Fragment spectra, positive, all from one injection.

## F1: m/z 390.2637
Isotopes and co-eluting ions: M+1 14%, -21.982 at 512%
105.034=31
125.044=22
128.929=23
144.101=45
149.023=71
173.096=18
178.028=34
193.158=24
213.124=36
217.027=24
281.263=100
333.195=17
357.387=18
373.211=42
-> Best ion formula, uncertain: C23H36NO4+. This scan alone may not settle the call. Much of the strong signal is not assigned to this ion. It comes off at 7.6 min. Energy setting: 15.

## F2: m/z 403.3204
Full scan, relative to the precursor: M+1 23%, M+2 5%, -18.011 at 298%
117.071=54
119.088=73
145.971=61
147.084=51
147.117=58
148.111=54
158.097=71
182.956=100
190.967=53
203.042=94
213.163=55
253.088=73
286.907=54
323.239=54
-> Best ion formula, uncertain: C26H43O3+. Another ion of the same compound would help confirm this. Much of the strong signal is not assigned to this ion. It comes off at 6.9 min. Energy setting: 15.

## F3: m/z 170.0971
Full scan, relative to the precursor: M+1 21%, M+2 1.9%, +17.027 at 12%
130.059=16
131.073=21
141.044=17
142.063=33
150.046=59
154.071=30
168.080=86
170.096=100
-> Composition C12H12N+; not identified further. This scan alone may not settle the call. It comes off at 9.8 min. Energy setting: 15.

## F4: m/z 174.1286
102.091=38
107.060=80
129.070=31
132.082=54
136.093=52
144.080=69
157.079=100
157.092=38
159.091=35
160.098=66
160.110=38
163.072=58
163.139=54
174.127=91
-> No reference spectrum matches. No confident formula. Mass differences fit C3H6 to 132.082, C2H7N to 129.070. Low-mass fragments fit 129.070 C10H9+. The spectrum may be mixed. It comes off at 12.8 min. Energy setting: 15.

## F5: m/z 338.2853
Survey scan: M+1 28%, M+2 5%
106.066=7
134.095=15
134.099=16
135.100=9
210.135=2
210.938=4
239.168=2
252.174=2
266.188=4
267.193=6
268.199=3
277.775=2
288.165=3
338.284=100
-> Best ion formula, uncertain: C24H36N+. This scan alone may not settle the call. It comes off at 10.5 min. Energy setting: 15.

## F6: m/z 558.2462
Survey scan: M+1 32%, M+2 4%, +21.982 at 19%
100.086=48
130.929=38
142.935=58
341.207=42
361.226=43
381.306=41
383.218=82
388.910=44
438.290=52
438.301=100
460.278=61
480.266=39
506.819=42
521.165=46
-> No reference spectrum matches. No confident formula. Low-mass fragments fit 100.086 C4H10N3+. It comes off at 7.5 min. Energy setting: 15.

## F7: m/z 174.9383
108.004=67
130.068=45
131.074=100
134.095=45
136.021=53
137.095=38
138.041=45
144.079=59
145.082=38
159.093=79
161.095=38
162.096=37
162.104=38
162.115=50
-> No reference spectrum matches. No confident formula. The spectrum may be mixed. It comes off at 11.2 min. Energy setting: 15.

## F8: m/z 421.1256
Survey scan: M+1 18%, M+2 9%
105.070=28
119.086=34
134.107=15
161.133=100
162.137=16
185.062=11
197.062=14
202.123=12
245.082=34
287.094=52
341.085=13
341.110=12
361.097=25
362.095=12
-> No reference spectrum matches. No confident formula. Low-mass fragments fit 161.133 C12H17+, 119.086 C9H11+, 105.070 C8H9+. It comes off at 7.2 min. Energy setting: 15.

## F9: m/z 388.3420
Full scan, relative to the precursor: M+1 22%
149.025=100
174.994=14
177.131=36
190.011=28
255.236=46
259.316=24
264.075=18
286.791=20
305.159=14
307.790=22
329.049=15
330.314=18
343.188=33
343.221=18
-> Composition C22H46NO4+; not identified further. This scan alone may not settle the call. Much of the strong signal is not assigned to this ion. It comes off at 8.3 min. Energy setting: 15.

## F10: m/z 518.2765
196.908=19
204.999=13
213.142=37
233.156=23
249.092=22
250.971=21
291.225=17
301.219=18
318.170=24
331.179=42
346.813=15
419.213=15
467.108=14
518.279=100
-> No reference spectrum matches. No confident formula. The spectrum may be mixed. It comes off at 7.9 min. Energy setting: 15.

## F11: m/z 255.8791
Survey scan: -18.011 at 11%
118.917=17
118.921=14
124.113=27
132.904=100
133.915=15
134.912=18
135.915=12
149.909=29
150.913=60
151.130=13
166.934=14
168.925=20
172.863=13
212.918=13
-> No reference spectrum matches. No confident formula. It comes off at 14.8 min. Energy setting: 15.

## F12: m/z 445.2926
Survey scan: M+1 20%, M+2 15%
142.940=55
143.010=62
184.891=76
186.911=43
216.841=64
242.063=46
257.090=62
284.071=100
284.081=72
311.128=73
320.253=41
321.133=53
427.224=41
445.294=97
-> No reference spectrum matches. No confident formula. It comes off at 9.5 min. Energy setting: 15.

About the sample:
Mass spectrometer: Waters SYNAPT G2-S
